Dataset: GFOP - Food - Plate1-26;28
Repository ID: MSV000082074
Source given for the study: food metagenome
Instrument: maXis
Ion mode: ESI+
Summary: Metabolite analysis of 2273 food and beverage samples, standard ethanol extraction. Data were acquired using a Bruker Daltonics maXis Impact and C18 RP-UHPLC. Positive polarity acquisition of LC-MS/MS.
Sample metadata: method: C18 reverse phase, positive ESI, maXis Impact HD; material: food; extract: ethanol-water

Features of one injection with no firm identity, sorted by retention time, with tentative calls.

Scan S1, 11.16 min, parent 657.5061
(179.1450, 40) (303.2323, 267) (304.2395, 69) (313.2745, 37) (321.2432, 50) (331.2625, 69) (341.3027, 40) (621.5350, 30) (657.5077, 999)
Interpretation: C39H70NaO6+; most likely C39H70O6 as [M+Na]+. No structure assigned. This scan alone may not settle the call. (p = 0.70).
Annotated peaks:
303.2323 = C20H31O2+
304.2395 = C20H32O2+•
313.2745 = C19H37O3+
321.2432 = C20H33O3+
331.2625 = C22H35O2+
657.5077 = C39H70NaO6+ precursor

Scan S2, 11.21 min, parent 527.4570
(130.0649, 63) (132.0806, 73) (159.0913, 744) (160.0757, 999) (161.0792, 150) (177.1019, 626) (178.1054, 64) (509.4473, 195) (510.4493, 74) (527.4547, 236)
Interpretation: Likely N-lignoceroyl-5-hydroxytryptamide, CCCCCCCCCCCCCCCCCCCCCCCC(=O)NCCc1c[nH]c2ccc(O)cc12 or a close isomer (C34H58N2O2, [M+H]+). Likely class: Indoles and derivatives. (p = 0.79).
Annotated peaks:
130.0649 = C9H8N+
132.0806 = C9H10N+
159.0913 = C10H11N2+
160.0757 = C10H10NO+
177.1019 = C10H13N2O+
509.4473 = C34H57N2O+ (loss of H2O)
527.4547 = C34H59N2O2+ precursor
Possible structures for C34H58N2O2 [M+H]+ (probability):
0.79 N-lignoceroyl-5-hydroxytryptamide, CCCCCCCCCCCCCCCCCCCCCCCC(=O)NCCc1c[nH]c2ccc(O)cc12
0.21 none of these

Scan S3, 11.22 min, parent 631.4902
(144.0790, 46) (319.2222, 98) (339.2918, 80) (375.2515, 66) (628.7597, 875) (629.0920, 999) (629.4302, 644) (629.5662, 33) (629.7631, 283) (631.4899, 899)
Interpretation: Tentative composition C37H68NaO6+. Much of the strong signal is not assigned to this ion.

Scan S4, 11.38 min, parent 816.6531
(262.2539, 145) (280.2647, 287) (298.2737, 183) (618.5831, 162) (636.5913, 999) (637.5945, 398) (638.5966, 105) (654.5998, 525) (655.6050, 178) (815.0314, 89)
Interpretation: Tentatively the lipid HexCer 40:1;O4 (C46H89NO10, [M+H]+).

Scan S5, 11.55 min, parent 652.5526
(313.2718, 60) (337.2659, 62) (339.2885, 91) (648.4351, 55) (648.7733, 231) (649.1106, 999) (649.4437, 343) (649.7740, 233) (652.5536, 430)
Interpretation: Tentative composition C39H74NO6+. This scan alone may not settle the call. Much of the strong signal is not assigned to this ion.

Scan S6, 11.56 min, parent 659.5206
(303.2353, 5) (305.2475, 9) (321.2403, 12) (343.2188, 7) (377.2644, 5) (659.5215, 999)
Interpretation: Tentative composition C39H72NaO6+. This scan alone may not settle the call. (p = 0.71).
Annotated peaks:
305.2475 = C20H33O2+
321.2403 = C18H34NaO3+
659.5215 = C39H72NaO6+ precursor

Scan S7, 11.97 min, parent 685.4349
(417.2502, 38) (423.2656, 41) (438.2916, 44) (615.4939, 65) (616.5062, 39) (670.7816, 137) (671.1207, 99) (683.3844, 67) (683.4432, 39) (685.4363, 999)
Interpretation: Tentative composition C42H63NaO4P+. This ion alone may not settle the call.

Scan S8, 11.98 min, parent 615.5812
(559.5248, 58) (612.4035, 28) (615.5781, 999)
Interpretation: Ion formula C38H76N2NaO2+; adduct and structure open. This ion alone may not settle the call.

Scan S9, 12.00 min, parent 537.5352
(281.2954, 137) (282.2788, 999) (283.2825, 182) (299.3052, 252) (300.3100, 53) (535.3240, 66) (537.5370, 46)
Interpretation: [M+H]+ of C34H68N2O2; a weak lead is N-[2-(hexadecanoylamino)ethyl]hexadecanamide, CCCCCCCCCCCCCCCC(=O)NCCNC(=O)CCCCCCCCCCCCCCC or something close to it. Likely class: Fatty Acyls. (p = 0.68).
Annotated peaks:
281.2954 = C18H37N2+
282.2788 = C18H36NO+
299.3052 = C18H39N2O+
537.5370 = C34H69N2O2+ precursor
Possible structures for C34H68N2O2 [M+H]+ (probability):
0.68 N-[2-(hexadecanoylamino)ethyl]hexadecanamide, CCCCCCCCCCCCCCCC(=O)NCCNC(=O)CCCCCCCCCCCCCCC
0.32 none of these

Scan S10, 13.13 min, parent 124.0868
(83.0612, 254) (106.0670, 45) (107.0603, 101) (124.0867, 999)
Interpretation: Ion formula C6H10N3+; adduct and structure open. This scan alone may not settle the call. (p = 0.97).
Annotated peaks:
83.0612 = C4H7N2+ (loss of C2H3N)
107.0603 = C6H7N2+ (loss of NH3)
124.0867 = C6H10N3+ precursor

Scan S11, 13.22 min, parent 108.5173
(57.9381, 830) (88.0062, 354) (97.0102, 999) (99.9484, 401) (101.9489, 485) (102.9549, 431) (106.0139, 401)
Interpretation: Likely inorganic or metal-containing ion. This scan alone may not settle the call. (p = 0.78)

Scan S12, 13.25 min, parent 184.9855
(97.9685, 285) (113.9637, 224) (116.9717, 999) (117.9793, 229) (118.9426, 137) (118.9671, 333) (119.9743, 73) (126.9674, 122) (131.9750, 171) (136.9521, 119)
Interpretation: Likely inorganic or metal-containing ion. (p = 0.80)

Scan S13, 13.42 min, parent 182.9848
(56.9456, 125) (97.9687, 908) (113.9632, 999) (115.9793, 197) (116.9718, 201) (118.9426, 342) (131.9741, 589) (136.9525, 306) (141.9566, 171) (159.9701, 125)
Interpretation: Likely inorganic or metal-containing ion. (p = 0.80)

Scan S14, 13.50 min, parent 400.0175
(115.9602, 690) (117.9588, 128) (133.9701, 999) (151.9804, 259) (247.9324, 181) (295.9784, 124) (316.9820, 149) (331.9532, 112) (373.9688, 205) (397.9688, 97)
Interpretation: Likely inorganic or metal-containing ion. (p = 0.80)
